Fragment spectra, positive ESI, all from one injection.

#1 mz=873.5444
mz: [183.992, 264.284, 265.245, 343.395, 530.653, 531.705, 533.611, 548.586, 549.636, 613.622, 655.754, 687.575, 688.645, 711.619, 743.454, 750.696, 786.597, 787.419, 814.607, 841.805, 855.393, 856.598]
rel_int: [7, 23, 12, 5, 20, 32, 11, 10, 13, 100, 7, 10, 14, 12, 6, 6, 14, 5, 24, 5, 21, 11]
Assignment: Tentative composition C46H82O13P+. A better scan would help confirm this. Some main peaks are unassigned, so the spectrum may be mixed. RT 47.3 min.

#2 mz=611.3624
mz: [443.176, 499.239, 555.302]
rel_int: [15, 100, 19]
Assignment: Tentative composition C40H52O3P+. Class: Benzene and substituted derivatives. RT 47.3 min.
Fragment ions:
443.176 C28H28O3P+
499.239 C32H36O3P+
555.302 C36H44O3P+
Candidates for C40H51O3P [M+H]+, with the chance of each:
CC(C)(C)c1ccc(OP(Oc2ccc(-c3ccccc3)cc2)Oc2ccc(C(C)(C)C)cc2C(C)(C)C)c(C(C)(C)C)c1 (in silico) (10%)
none of these (90%)

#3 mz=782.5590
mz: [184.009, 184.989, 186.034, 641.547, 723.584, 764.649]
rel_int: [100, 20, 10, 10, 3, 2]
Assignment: Tentative composition C44H79NO8P+. The selected precursor is its M+2 isotope peak. RT 47.4 min.

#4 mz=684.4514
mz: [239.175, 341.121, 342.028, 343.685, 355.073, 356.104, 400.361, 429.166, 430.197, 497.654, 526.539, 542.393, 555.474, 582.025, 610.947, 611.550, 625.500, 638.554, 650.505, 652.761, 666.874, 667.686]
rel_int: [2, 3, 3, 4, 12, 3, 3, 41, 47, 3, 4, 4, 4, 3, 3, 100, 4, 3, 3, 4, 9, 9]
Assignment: Reads as siloxane background ion. A better scan would help confirm this. RT 47.5 min.

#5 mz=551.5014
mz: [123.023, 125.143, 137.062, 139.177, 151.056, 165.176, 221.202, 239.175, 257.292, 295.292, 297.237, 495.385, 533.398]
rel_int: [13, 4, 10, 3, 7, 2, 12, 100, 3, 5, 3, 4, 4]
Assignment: Composition C35H67O4+; not identified further. A better scan would help confirm this. RT 47.6 min.

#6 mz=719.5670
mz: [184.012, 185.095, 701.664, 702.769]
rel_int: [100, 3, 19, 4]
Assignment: Tentative composition C39H80N2O7P+. A better scan would help confirm this. RT 47.6 min.

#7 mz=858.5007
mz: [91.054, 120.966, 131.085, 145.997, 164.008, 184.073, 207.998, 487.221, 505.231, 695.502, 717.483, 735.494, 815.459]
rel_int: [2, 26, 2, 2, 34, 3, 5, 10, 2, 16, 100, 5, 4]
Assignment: Probably PE 44:12, C49H74NO8P, as [M+Na]+. RT 47.6 min.
Fragment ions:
164.008 C2H8NNaO4P+
207.998 C3H8NNaO6P+
487.221 C25H37NaO6P+
717.483 C47H66NaO4+

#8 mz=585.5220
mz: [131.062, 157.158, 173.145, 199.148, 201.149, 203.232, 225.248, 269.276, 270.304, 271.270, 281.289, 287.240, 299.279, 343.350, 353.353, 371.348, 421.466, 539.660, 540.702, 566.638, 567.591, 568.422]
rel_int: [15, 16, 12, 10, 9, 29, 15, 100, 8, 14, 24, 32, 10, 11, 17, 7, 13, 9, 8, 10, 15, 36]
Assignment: Tentative composition C39H69O3+. A better scan would help confirm this. Some main peaks are unassigned, so the spectrum may be mixed. RT 47.7 min.

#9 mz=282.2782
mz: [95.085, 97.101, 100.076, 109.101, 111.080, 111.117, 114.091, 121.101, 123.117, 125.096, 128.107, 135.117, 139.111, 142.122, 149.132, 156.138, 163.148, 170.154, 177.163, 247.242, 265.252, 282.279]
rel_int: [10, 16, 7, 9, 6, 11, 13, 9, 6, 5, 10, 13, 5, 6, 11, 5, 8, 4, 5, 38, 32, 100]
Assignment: A weak lead: FA 18:1 amide, C18H35NO, [M+H]+. RT 47.7 min.
Fragment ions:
95.085 C7H11+
97.101 C7H13+
100.076 C5H10NO+
109.101 C8H13+
111.080 C7H11O+
111.117 C8H15+
114.091 C6H12NO+
121.101 C9H13+
123.117 C9H15+
125.096 C8H13O+
128.107 C7H14NO+
135.117 C10H15+
139.111 C9H15O+
142.122 C8H16NO+
149.132 C11H17+
156.138 C9H18NO+
170.154 C10H20NO+
247.242 C18H31+
265.252 C18H33O+
282.279 precursor

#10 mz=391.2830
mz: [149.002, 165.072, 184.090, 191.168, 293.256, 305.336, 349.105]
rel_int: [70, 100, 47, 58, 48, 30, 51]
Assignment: Tentative composition C24H39O4+. A better scan would help confirm this. RT 47.8 min.

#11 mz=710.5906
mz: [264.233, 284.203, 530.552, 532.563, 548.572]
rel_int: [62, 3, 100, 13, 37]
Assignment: Composition C42H80NO7+; not identified further. A better scan would help confirm this. RT 47.8 min.

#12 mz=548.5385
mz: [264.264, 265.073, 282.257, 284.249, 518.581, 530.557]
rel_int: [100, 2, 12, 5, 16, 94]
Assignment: Composition C36H70NO2+; not identified further. A better scan would help confirm this. Some main peaks are unassigned, so the spectrum may be mixed. RT 47.9 min.

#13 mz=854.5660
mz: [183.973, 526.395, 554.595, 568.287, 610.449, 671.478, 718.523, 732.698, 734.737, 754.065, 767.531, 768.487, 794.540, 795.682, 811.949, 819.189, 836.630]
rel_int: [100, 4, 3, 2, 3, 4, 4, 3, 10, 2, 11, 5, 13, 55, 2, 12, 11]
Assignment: Tentative composition C50H81NO8P+. A better scan would help confirm this. RT 47.9 min.

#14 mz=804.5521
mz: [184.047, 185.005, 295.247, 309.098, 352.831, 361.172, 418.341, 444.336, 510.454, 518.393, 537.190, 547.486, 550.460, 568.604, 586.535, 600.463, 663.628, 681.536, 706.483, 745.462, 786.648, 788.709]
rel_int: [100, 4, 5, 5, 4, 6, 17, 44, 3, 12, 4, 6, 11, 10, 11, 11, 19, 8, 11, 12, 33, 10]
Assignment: Tentative composition C46H79NO8P+. A better scan would help confirm this. RT 47.9 min.

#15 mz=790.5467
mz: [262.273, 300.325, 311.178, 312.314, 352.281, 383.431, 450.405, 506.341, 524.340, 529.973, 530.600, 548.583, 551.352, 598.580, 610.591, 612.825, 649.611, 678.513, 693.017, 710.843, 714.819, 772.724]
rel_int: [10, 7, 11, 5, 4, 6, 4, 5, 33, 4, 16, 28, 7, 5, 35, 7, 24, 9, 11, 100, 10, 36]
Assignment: Tentative composition C42H80NO10S+. A better scan would help confirm this. RT 47.9 min.

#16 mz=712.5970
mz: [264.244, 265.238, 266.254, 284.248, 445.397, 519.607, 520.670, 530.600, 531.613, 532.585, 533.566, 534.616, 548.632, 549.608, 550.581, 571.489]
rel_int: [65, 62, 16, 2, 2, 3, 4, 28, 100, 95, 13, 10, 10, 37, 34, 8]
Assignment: Tentative composition C42H80NO7+. The selected precursor is its M+2 isotope peak. RT 48.0 min.

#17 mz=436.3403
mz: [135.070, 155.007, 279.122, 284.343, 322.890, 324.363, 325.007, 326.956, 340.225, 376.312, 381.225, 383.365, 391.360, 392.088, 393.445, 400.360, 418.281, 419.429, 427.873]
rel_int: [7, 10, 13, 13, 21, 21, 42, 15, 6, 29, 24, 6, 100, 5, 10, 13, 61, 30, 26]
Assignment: Tentative composition C26H46NO4+. A better scan would help confirm this. Some main peaks are unassigned, so the spectrum may be mixed. RT 48.0 min.

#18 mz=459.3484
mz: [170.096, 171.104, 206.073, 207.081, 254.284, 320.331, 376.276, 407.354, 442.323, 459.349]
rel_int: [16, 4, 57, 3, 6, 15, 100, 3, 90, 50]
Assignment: Tentative composition C29H48ClN2+. RT 48.0 min.
Fragment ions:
170.096 C12H12N+
206.073 C12H13ClN+
254.284 C17H36N+
320.331 C22H42N+
376.276 C24H39ClN+
442.323 C29H45ClN+
459.349 precursor

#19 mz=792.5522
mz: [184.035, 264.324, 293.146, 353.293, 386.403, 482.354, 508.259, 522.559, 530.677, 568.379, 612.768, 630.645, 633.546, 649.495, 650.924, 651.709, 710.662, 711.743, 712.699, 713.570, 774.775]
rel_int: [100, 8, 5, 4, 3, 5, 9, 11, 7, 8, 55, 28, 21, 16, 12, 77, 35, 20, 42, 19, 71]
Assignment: Tentative composition C45H79NO8P+. A better scan would help confirm this. RT 48.0 min.

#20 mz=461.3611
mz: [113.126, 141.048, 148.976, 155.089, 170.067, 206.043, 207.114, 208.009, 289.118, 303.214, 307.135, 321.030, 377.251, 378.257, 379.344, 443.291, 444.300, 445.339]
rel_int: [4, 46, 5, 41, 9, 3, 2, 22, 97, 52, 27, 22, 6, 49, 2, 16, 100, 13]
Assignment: Composition C29H49O4+; not identified further. A better scan would help confirm this. Some main peaks are unassigned, so the spectrum may be mixed. RT 48.0 min.

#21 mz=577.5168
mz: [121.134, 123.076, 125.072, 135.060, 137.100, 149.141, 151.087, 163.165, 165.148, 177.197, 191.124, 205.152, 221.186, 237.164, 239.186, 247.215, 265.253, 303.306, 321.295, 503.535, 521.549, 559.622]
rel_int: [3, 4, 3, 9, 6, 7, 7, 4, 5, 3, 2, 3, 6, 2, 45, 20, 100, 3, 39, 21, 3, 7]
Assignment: Tentative composition C37H69O4+. RT 48.0 min.

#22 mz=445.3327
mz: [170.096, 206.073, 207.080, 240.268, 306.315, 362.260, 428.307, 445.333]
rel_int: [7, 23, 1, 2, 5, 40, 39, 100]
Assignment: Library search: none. Tentative formulas, best first: C28H46ClN2+ 0.64. If right, neutral C28H45ClN2, [M+H]+. Under C28H46ClN2+: main product ions: 428.307 C28H43ClN+, 362.260 C23H37ClN+, 306.315 C21H40N+, 240.268 C16H34N+, 206.073 C12H13ClN+, 170.096 C12H12N+. Mass differences fit NH3 to 428.307. RT 48.1 min.

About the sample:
Source: Mus musculus
Instrument: LTQ Orbitrap Velos
Study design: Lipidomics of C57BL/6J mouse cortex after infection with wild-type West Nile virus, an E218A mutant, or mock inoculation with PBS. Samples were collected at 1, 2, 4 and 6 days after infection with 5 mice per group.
Time: 4 days
Strain: C57BL/6J
Material: brain cortex
Treatment: West Nile virus E218A mutant
Extract: MPLEx chloroform/methanol, lipid phase
Method: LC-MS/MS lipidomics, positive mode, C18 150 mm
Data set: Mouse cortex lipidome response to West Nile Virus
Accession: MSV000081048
